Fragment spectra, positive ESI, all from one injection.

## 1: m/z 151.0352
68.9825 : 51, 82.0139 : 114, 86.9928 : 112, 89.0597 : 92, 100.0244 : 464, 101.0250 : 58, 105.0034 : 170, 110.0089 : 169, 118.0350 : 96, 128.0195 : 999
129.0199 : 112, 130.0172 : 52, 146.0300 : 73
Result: Reads as magnesium adduct ion (MgC5H7N2O2+). (p = 0.79). Retention time: 1.1 min.

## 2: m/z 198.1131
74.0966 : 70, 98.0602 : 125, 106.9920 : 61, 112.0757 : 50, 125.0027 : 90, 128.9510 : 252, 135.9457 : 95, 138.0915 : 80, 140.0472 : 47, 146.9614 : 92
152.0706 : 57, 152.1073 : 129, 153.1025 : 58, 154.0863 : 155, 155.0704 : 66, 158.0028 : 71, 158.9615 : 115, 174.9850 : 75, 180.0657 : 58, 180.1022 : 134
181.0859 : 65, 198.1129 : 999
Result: Ion formula probably C10H16NO3+. The call may need more than this one scan. (p = 0.55). Retention time: 1.1 min.
Annotated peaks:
  m/z 198.1129 C10H16NO3+ precursor
  m/z 181.0859 C10H13O3+
  m/z 180.1022 C10H14NO2+
  m/z 155.0704 C8H11O3+
  m/z 154.0863 C8H12NO2+
  m/z 152.1073 C9H14NO+
  m/z 152.0706 C8H10NO2+
  m/z 140.0472 C7H8O3+•
  m/z 138.0915 C8H12NO+
  m/z 112.0757 C6H10NO+
  m/z 98.0602 C5H8NO+
  m/z 74.0966 C4H12N+

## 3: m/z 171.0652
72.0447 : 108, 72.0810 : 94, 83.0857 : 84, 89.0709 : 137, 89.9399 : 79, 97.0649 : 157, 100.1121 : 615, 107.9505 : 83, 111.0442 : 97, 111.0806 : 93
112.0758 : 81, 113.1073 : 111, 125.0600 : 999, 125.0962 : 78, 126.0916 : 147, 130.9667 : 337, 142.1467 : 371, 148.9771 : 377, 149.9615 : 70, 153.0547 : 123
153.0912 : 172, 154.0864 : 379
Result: C8H11O4+; most likely C8H10O4 as [M+H]+. No structure assigned. Much of the strong signal is not assigned to this ion. Retention time: 1.1 min.

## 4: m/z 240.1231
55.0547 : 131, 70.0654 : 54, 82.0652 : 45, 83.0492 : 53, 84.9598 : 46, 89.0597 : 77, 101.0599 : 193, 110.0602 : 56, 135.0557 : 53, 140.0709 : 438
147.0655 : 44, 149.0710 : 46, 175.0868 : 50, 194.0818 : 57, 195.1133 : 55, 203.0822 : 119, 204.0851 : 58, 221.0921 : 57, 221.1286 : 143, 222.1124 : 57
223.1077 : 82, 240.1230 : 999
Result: Ion formula probably C12H18NO4+. (p = 0.83). Retention time: 1.2 min.
Annotated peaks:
  m/z 240.1230 C12H18NO4+ precursor
  m/z 222.1124 C12H16NO3+
  m/z 194.0818 C10H12NO3+
  m/z 147.0655 C6H11O4+
  m/z 140.0709 C7H10NO2+
  m/z 110.0602 C6H8NO+
  m/z 101.0599 C5H9O2+
  m/z 89.0597 C4H9O2+
  m/z 83.0492 C5H7O+
  m/z 82.0652 C5H8N+
  m/z 70.0654 C4H8N+
  m/z 55.0547 C4H7+

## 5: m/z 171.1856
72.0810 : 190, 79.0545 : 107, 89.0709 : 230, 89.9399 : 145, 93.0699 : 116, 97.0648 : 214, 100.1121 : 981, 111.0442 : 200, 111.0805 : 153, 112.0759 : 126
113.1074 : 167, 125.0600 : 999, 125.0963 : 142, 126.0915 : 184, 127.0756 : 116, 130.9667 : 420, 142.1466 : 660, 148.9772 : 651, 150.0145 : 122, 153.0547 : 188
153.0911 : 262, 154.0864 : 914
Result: C10H23N2+; most likely C10H22N2 as [M+H]+. No structure assigned. Much of the strong signal is not assigned to this ion. Retention time: 1.2 min.

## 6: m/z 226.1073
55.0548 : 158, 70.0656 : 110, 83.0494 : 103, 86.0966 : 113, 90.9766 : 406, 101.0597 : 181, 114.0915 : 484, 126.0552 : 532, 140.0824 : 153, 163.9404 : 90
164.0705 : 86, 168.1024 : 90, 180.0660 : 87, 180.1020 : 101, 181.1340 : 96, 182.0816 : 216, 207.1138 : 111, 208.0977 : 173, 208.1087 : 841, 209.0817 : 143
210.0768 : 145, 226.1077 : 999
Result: C11H16NO4+; most likely C11H15NO4 as [M+H]+. No structure assigned. (p = 0.91). Retention time: 1.2 min.
Annotated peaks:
  m/z 226.1077 C11H16NO4+ precursor
  m/z 210.0768 C10H12NO4+
  m/z 209.0817 C11H13O4+
  m/z 208.0977 C11H14NO3+
  m/z 182.0816 C9H12NO3+
  m/z 180.1020 C10H14NO2+
  m/z 180.0660 C9H10NO3+
  m/z 168.1024 C9H14NO2+
  m/z 164.0705 C9H10NO2+
  m/z 126.0552 C6H8NO2+
  m/z 114.0915 C6H12NO+
  m/z 101.0597 C5H9O2+
  m/z 86.0966 C5H12N+
  m/z 83.0494 C5H7O+
  m/z 70.0656 C4H8N+
  m/z 55.0548 C4H7+

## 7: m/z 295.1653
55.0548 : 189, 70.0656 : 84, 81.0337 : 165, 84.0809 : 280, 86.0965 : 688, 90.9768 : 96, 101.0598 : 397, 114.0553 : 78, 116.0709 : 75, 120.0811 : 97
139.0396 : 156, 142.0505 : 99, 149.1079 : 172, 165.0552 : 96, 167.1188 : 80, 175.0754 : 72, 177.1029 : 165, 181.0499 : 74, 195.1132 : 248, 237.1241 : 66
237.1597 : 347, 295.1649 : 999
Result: [M+H]+ of C15H22N2O4; a weak lead is Ile-Tyr, CCC(C)C(N)C(=O)NC(Cc1ccc(O)cc1)C(=O)O or something close to it. Class: Carboxylic acids and derivatives. (p = 0.68). Retention time: 1.2 min.
Possible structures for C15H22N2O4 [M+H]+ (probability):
  H-Leu-Tyr-OH, CC(C)CC(N)C(=O)NC(Cc1ccc(O)cc1)C(=O)O, p=0.17
  Ile-Tyr, CCC(C)C(N)C(=O)NC(Cc1ccc(O)cc1)C(=O)O, p=0.10
  not listed, p=0.73
Annotated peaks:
  m/z 295.1649 C15H23N2O4+ precursor
  m/z 237.1597 C13H21N2O2+
  m/z 237.1241 C12H17N2O3+
  m/z 195.1132 C10H15N2O2+
  m/z 181.0499 C9H9O4+
  m/z 177.1029 C10H13N2O+
  m/z 175.0754 C11H11O2+
  m/z 167.1188 C9H15N2O+
  m/z 165.0552 C9H9O3+
  m/z 149.1079 C9H13N2+
  m/z 142.0505 C6H8NO3+
  m/z 139.0396 C7H7O3+
  m/z 120.0811 C8H10N+
  m/z 116.0709 C5H10NO2+
  m/z 114.0553 C5H8NO2+
  m/z 101.0598 C5H9O2+
  m/z 86.0965 C5H12N+
  m/z 84.0809 C5H10N+
  m/z 81.0337 C5H5O+
  m/z 70.0656 C4H8N+
  m/z 55.0548 C4H7+

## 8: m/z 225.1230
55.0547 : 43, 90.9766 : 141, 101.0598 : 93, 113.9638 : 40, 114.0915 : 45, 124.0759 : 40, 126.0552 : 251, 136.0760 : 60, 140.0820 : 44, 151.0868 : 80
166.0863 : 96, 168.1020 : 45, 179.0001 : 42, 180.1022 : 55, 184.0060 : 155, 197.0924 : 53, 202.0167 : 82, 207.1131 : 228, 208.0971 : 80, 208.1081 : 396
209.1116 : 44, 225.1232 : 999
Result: Ion formula probably C11H17N2O3+. This scan alone may not settle the call. (p = 0.78). Retention time: 1.2 min.
Annotated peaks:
  m/z 225.1232 C11H17N2O3+ precursor
  m/z 208.0971 C11H14NO3+
  m/z 207.1131 C11H15N2O2+
  m/z 197.0924 C9H13N2O3+
  m/z 180.1022 C10H14NO2+
  m/z 168.1020 C9H14NO2+
  m/z 166.0863 C9H12NO2+
  m/z 151.0868 C8H11N2O+
  m/z 136.0760 C8H10NO+
  m/z 126.0552 C6H8NO2+
  m/z 124.0759 C7H10NO+
  m/z 114.0915 C6H12NO+
  m/z 101.0598 C5H9O2+
  m/z 55.0547 C4H7+

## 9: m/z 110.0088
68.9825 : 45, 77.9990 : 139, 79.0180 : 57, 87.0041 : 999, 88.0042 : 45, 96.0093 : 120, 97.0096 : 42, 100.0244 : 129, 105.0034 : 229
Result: Reads as magnesium adduct ion (MgC3H4NO2+). (p = 0.94). Retention time: 1.2 min.

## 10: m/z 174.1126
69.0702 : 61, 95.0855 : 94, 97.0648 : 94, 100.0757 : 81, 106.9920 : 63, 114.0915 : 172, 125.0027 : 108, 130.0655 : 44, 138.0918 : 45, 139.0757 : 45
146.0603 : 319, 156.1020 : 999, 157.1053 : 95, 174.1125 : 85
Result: C8H16NO3+; most likely C8H15NO3 as [M+H]+. No structure assigned. (p = 0.78). Retention time: 1.2 min.
Possible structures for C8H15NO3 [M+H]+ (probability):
  8-amino-3-oxooctanoic acid, NCCCCCC(=O)CC(=O)O, p=0.10
  not listed, p=0.90
Annotated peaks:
  m/z 174.1125 C8H16NO3+ precursor
  m/z 156.1020 C8H14NO2+
  m/z 139.0757 C8H11O2+
  m/z 138.0918 C8H12NO+
  m/z 114.0915 C6H12NO+
  m/z 100.0757 C5H10NO+
  m/z 97.0648 C6H9O+
  m/z 95.0855 C7H11+
  m/z 69.0702 C5H9+

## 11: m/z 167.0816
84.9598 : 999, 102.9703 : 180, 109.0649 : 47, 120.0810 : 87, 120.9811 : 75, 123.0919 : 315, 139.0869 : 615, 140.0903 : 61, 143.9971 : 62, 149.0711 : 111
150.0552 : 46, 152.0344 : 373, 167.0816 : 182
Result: C8H11N2O2+; most likely C8H10N2O2 as [M+H]+. No structure assigned. Much of the strong signal is not assigned to this ion. Retention time: 1.2 min.

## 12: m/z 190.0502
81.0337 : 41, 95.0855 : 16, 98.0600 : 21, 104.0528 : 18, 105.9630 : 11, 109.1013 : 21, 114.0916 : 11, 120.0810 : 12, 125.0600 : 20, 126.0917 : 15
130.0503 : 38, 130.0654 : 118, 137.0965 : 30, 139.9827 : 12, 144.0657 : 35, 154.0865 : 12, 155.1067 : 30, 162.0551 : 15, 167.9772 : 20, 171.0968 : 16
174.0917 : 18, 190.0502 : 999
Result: Ion formula probably C10H8NO3+. The call may need more than this one scan. Retention time: 1.2 min.

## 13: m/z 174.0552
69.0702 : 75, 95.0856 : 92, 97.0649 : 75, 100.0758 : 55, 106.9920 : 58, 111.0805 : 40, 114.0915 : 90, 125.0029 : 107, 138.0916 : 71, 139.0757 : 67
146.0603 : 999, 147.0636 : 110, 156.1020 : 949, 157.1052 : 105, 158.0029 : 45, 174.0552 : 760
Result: C10H8NO2+; most likely C10H7NO2 as [M+H]+. No structure assigned. Retention time: 1.3 min.

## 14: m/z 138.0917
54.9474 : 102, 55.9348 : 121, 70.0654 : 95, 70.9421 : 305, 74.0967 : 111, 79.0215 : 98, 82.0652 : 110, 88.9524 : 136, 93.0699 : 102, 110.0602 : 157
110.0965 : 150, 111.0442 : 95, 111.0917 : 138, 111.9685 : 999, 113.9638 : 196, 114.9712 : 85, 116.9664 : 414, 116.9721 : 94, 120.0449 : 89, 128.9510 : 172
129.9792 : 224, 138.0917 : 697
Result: Ion formula probably C8H12NO+. The call may need more than this one scan. Much of the strong signal is not assigned to this ion. Retention time: 1.3 min.

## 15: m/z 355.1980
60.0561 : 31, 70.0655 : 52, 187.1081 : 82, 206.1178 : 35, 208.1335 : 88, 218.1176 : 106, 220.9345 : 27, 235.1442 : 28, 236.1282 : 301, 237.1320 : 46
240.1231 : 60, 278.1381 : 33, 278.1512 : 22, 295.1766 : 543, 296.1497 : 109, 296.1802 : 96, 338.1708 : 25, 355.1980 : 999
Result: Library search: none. Ranked ion formulas (unconfirmed): C16H27N4O5+, score 0.88. The first would be C16H26N4O5 as [M+H]+. Assuming C16H27N4O5+: fragment formulas: 338.1708 C16H24N3O5+, 296.1497 C15H22NO5+, 295.1766 C14H23N4O3+, 278.1512 C14H20N3O3+, 278.1381 C15H20NO4+, 240.1231 C12H18NO4+, 236.1282 C13H18NO3+, 235.1442 C13H19N2O2+, 218.1176 C13H16NO2+, 208.1335 C12H18NO2+, 206.1178 C12H16NO2+, 187.1081 C8H15N2O3+, 70.0655 C4H8N+. Losses from the precursor: C2H4O2 to 295.1766. Retention time: 1.3 min.

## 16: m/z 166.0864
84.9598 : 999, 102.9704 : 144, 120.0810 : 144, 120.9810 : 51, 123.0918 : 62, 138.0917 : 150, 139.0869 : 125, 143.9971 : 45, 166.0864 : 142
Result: Ion formula C9H12NO2+; adduct and structure open. Much of the strong signal is not assigned to this ion. Retention time: 1.3 min.

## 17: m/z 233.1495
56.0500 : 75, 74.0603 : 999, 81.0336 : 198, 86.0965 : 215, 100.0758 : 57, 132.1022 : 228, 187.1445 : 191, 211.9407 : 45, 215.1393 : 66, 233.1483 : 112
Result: C10H21N2O4+; most likely C10H20N2O4 as [M+H]+. No structure assigned. Class: Carboxylic acids and derivatives. (p = 0.95). Retention time: 1.3 min.
Possible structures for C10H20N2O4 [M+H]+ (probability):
  Threonylleucine, CC(C)CC(NC(=O)C(N)C(C)O)C(=O)O, p=0.30
  Thr-Ile, CCC(C)C(NC(=O)C(N)C(C)O)C(=O)O, p=0.10
  not listed, p=0.60
Annotated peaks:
  m/z 233.1483 C10H21N2O4+ precursor
  m/z 215.1393 C10H19N2O3+
  m/z 187.1445 C9H19N2O2+
  m/z 132.1022 C6H14NO2+
  m/z 100.0758 C5H10NO+
  m/z 86.0965 C5H12N+
  m/z 81.0336 C5H5O+
  m/z 74.0603 C3H8NO+
  m/z 56.0500 C3H6N+

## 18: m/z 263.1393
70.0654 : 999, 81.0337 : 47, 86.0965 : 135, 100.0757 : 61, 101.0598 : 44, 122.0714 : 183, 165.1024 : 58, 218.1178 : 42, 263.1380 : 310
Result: [M+H]+ of C14H18N2O3; a weak lead is Prolylyphenylalanine, O=C(O)C(Cc1ccccc1)NC(=O)C1CCCN1 or something close to it. Class: Carboxylic acids and derivatives. (p = 0.65). Retention time: 1.3 min.
Possible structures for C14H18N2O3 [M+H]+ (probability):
  Prolylyphenylalanine, O=C(O)C(Cc1ccccc1)NC(=O)C1CCCN1, p=0.65
  not listed, p=0.35
Annotated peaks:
  m/z 263.1380 C14H19N2O3+ precursor
  m/z 218.1178 C13H16NO2+
  m/z 165.1024 C9H13N2O+
  m/z 101.0598 C5H9O2+
  m/z 100.0757 C5H10NO+
  m/z 86.0965 C5H12N+
  m/z 81.0337 C5H5O+
  m/z 70.0654 C4H8N+

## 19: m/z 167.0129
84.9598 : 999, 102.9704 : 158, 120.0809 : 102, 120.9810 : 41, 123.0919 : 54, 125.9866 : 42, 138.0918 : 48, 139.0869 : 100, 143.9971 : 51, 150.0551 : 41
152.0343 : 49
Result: Likely inorganic or metal-containing ion. (p = 0.80). Retention time: 1.3 min.

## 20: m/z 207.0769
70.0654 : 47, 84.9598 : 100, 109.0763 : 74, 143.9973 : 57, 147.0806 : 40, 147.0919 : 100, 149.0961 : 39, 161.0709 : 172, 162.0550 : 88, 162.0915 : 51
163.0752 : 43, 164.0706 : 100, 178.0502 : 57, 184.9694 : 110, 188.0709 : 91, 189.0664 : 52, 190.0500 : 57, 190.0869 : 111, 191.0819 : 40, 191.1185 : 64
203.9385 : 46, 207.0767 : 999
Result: Ion formula probably C10H11N2O3+. Retention time: 1.3 min.

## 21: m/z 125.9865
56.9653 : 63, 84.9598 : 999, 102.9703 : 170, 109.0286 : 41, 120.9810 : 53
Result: Reads as calcium adduct ion (CaC3H4NO2+). (p = 0.65). Retention time: 1.4 min.

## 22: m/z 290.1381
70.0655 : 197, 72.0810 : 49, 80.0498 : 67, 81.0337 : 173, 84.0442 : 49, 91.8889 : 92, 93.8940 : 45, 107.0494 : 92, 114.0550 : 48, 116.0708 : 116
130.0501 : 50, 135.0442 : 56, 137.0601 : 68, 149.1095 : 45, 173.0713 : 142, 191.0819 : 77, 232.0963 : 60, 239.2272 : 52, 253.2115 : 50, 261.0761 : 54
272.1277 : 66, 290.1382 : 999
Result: Ion formula probably C16H20NO4+. This scan alone may not settle the call. (p = 0.76). Retention time: 1.4 min.
Annotated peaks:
  m/z 290.1382 C16H20NO4+ precursor
  m/z 272.1277 C16H18NO3+
  m/z 232.0963 C13H14NO3+
  m/z 137.0601 C8H9O2+
  m/z 135.0442 C8H7O2+
  m/z 130.0501 C5H8NO3+
  m/z 116.0708 C5H10NO2+
  m/z 114.0550 C5H8NO2+
  m/z 107.0494 C7H7O+
  m/z 84.0442 C4H6NO+
  m/z 81.0337 C5H5O+
  m/z 80.0498 C5H6N+
  m/z 72.0810 C4H10N+
  m/z 70.0655 C4H8N+
